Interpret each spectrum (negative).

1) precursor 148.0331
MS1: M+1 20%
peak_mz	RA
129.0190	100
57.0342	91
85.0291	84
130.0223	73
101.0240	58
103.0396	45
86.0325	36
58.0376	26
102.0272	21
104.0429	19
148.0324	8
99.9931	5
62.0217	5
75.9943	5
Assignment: Composition C5H7O5-; not identified further. What was isolated is the M+1 isotope of that ion. Observed at 5.9 min. CE 35.

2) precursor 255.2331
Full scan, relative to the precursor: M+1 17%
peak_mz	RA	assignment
255.2326	100	precursor
59.0135	62	C2H3O2-
156.9903	4
173.5439	3
Assignment: Likely formula C16H32O2 ([M-H]-, ion C16H31O2-). Observed at 5.9 min. CE 35.
Candidates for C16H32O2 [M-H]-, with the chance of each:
Palmitic acid, CCCCCCCCCCCCCCCC(=O)O: 30%
Tetradecyl acetate, CCCCCCCCCCCCCCOC(C)=O: 7%
other: 63%

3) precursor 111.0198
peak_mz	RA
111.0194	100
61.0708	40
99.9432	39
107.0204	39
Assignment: Likely inorganic or metal-containing ion. This scan alone may not settle the call. The spectrum may be mixed. Observed at 5.9 min. CE 35.

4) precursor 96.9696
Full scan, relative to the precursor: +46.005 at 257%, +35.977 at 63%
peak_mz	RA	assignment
60.9928	100	CHO3- (loss of HCl)
71.1660	6
62.3828	6
64.9786	6
Assignment: Ion formula probably CH2ClO3-. This scan alone may not settle the call. Observed at 5.9 min. CE 35.
Candidates, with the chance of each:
chloromethanetriol, OC(O)(O)Cl as [M-H]-: 21%
Carbonic acid, O=C(O)O as [M+Cl]-: 12%
other: 67%

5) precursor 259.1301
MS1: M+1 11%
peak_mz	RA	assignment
130.0869	100	C6H12NO2-
128.0348	52	C5H6NO3-
171.1499	38	C9H19N2O- (loss of C2O4)
259.1296	38	precursor
215.1400	36	C10H19N2O3- (loss of CO2)
129.1028	35	C6H13N2O-
108.9013	31
102.0555	25	C4H8NO2-
241.1194	24	C11H17N2O4- (loss of H2O)
184.9852	20
149.9895	19
149.9823	18
150.0039	15
197.1291	14	C10H17N2O2- (loss of CH2O3)
188.9241	13
78.9587	12
69.0841	12
124.0413	11
83.9303	11
175.1440	11	C8H19N2O2- (loss of C3O3)
166.0070	11
Assignment: Tentatively Leu-Glu, CC(C)CC(N)C(=O)NC(CCC(=O)O)C(=O)O or a related isomer (C11H20N2O5, [M-H]-). Observed at 6.0 min. CE 35.
Candidates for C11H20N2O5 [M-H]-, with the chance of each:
Leu-Glu, CC(C)CC(N)C(=O)NC(CCC(=O)O)C(=O)O: 10%
Isoleucylglutamate, CCC(C)C(N)C(=O)NC(CCC(=O)O)C(=O)O: 7%
other: 83%

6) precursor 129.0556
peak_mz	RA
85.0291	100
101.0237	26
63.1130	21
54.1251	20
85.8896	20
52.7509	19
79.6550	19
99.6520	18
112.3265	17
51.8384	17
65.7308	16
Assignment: Composition C6H9O3-; not identified further. Much of the strong signal is not assigned to this ion. The spectrum may be mixed. Observed at 5.9 min. CE 35.

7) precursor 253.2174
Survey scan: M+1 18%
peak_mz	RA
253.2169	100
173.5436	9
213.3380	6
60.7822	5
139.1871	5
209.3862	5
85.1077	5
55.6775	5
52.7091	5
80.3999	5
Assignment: Ion formula probably C16H29O2-. This scan alone may not settle the call. Observed at 5.9 min. CE 35.

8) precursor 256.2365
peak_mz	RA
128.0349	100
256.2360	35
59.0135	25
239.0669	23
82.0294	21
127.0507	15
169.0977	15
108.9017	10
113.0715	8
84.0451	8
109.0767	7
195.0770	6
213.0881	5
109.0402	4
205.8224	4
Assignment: Composition C16H31O2-; not identified further. What was isolated is the M+1 isotope of that ion. Observed at 5.9 min. CE 35.

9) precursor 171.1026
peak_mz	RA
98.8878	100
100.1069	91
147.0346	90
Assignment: Ion formula probably C9H15O3-. Much of the strong signal is not assigned to this ion. The spectrum may be mixed. Observed at 5.9 min. CE 35.

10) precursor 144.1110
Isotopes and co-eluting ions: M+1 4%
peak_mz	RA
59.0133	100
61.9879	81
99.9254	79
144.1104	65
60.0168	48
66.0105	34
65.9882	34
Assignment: Ion formula probably C8H15O2-. What was isolated is the M+1 isotope of that ion. Observed at 5.9 min. CE 35.

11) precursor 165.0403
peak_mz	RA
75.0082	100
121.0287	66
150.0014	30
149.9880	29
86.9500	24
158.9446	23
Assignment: Ion formula probably C5H9O6-. Much of the strong signal is not assigned to this ion. The spectrum may be mixed. Observed at 5.8 min. CE 35.

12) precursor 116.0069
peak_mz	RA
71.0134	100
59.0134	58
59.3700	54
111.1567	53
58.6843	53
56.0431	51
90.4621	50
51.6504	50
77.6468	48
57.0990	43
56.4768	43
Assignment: Ion formula probably C4H3O4-. What was isolated is the M+1 isotope of that ion. The spectrum may be mixed. Observed at 5.9 min. CE 35.

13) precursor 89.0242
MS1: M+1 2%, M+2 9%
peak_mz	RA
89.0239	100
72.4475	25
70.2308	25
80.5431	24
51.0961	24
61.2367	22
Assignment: Ion formula probably C3H5O3-. This scan alone may not settle the call. Observed at 6.0 min. CE 35.

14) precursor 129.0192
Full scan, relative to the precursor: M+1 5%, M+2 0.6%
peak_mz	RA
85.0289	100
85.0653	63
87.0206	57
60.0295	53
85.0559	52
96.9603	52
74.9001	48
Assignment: Ion formula probably C5H5O4-. Much of the strong signal is not assigned to this ion. Observed at 6.0 min. CE 35.

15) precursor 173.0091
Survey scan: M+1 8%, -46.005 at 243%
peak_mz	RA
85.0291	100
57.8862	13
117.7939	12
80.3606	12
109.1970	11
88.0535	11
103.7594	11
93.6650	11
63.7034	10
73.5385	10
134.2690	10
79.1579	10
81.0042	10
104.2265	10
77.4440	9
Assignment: Composition C6H5O6-; not identified further. Much of the strong signal is not assigned to this ion. Observed at 6.0 min. CE 35.

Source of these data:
Source: Vibrio cholerae
Instrument: Thermo Fusion Orbitrap
Run details: strain: N16961 background; material: bacterial cells; method: hilic neg; factor: mutanat; sample source: Bacterial origin
Study: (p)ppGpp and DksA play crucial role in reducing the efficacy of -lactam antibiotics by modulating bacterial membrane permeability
